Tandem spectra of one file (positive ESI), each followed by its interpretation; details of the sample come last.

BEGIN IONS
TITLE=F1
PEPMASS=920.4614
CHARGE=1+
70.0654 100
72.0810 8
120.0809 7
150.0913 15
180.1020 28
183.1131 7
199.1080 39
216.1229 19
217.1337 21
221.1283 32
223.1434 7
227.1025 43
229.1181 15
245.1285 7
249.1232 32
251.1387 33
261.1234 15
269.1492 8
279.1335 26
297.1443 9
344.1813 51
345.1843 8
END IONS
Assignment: Low-mass fragments fit 150.0913 C9H12NO+, 120.0809 C8H10N+, 72.0810 C4H10N+, 70.0654 C4H8N+. It comes off at 178 s.

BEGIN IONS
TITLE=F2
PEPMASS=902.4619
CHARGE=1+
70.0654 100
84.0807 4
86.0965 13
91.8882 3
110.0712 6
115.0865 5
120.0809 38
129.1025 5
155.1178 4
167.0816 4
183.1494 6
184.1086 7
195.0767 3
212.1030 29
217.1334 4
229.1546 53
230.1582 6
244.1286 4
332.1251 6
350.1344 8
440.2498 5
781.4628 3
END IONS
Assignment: [M+H]+ of C42H63N9O13; a weak lead is CCC(C)C(NC(=O)C1CCCN1C(=O)C(CC(N)=O)NC(=O)C1CCCN1C(=O)C(NC(=O)C(CC(=O)O)NC(=O)C(CO)NC(=O)C(N)Cc1ccccc1)C(C)CC)C(=O)O or something close to it. (p = 0.51). It comes off at 179 s.
Structure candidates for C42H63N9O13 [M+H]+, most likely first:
CCC(C)C(NC(=O)C1CCCN1C(=O)C(CC(N)=O)NC(=O)C1CCCN1C(=O)C(NC(=O)C(CC(=O)O)NC(=O)C(CO)NC(=O)C(N)Cc1ccccc1)C(C)CC)C(=O)O, p=0.28
CCC(C)C(NC(=O)C(CC(=O)O)NC(=O)C(CO)NC(=O)C(N)Cc1ccccc1)C(=O)N1CCCC1C(=O)NC(CC(N)=O)C(=O)N1CCCC1C(=O)NC(CC(C)C)C(=O)O (in silico), p=0.03
not listed, p=0.69
Peak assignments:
350.1344 C16H20N3O6+
244.1286 C10H18N3O4+
229.1546 C11H21N2O3+
212.1030 C9H14N3O3+
184.1086 C8H14N3O2+
183.1494 C10H19N2O+
167.0816 C8H11N2O2+
155.1178 C8H15N2O+
129.1025 C6H13N2O+
120.0809 C8H10N+
115.0865 C5H11N2O+
110.0712 C5H8N3+
86.0965 C5H12N+
70.0654 C4H8N+

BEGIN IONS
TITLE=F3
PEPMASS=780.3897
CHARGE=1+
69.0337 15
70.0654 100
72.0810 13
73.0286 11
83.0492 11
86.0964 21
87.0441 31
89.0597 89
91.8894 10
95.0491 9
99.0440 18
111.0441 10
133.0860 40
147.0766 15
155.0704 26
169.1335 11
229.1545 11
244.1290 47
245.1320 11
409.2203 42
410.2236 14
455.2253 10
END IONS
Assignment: Ion C37H55N7NaO10+, likely [M+Na]+ of C37H55N7O10; structure open. A better scan would help confirm this. (p = 0.84). It comes off at 180 s.
Peak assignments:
229.1545 C11H21N2O3+
169.1335 C9H17N2O+
155.0704 C8H11O3+
147.0766 C5H11N2O3+
111.0441 C6H7O2+
99.0440 C5H7O2+
95.0491 C6H7O+
87.0441 C4H7O2+
86.0964 C5H12N+
83.0492 C5H7O+
73.0286 C3H5O2+
72.0810 C4H10N+
70.0654 C4H8N+
69.0337 C4H5O+

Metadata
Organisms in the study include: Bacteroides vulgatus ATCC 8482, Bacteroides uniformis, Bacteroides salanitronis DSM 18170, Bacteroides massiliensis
MS platform: Q Exactive
Preparation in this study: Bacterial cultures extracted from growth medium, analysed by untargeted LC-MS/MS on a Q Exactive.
Strain: Lactobacillus johnsonii
Time: 72 h
Material: bacterial culture
Treatment: bile acids added
Dataset: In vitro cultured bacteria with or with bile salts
